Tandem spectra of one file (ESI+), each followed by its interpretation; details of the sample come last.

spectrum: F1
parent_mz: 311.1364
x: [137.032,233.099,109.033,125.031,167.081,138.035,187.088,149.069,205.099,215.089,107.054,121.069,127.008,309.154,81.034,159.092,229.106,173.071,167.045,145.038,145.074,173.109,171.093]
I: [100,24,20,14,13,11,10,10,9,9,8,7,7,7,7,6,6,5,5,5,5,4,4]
Fragments with one fitting formula: 167.081 C8H11N2O2+, 81.034 C5H5O+. Formula: undetermined. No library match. Eluted at 3.1 min.

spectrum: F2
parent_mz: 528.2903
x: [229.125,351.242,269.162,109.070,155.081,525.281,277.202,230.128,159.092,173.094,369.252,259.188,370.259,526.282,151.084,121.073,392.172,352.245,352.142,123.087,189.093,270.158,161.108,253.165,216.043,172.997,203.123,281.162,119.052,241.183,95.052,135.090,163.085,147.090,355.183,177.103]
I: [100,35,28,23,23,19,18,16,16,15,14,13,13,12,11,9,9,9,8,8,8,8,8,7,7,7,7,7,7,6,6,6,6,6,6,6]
Fragments with one fitting formula: 161.108 C10H13N2+, 159.092 C10H11N2+. Formula: undetermined. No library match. Eluted at 3.4 min.

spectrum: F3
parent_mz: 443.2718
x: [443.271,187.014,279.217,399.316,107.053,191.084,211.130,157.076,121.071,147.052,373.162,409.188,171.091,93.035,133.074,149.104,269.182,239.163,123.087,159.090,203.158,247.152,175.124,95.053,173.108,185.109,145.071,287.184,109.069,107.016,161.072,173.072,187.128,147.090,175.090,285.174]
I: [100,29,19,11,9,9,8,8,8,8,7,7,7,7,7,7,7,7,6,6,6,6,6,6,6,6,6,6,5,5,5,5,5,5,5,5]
Fragments with one fitting formula: 171.091 C11H11N2+, 157.076 C10H9N2+. Formula: undetermined. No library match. Eluted at 4.8 min.

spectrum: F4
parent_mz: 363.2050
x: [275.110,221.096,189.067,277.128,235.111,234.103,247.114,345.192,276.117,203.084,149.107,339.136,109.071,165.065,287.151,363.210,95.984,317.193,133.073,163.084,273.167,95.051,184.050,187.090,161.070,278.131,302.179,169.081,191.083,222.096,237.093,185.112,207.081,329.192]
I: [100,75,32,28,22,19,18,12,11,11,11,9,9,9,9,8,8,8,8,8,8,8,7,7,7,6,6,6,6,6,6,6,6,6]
Ion formula probably C21H28N2NaO2+. Eluted at 5.1 min.

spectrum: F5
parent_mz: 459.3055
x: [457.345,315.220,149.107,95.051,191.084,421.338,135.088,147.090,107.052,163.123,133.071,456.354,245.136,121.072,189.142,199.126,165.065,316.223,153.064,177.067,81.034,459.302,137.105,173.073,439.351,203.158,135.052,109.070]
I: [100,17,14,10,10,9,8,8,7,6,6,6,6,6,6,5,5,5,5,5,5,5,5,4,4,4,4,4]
Fragments with one fitting formula: 165.065 C8H9N2O2+, 163.123 C10H15N2+, 149.107 C9H13N2+. Formula: undetermined. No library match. Eluted at 6.0 min.

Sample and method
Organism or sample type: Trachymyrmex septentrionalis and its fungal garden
Instrument: impact HD
Sample: extract: dichloromethane:methanol 2:1; material: fungus garden; latitude and longitude as deposited: 34.69 N, 78.62 W
Title: Trachymyrmex septentrionalis fungus gardens - NJ2017-NC2019
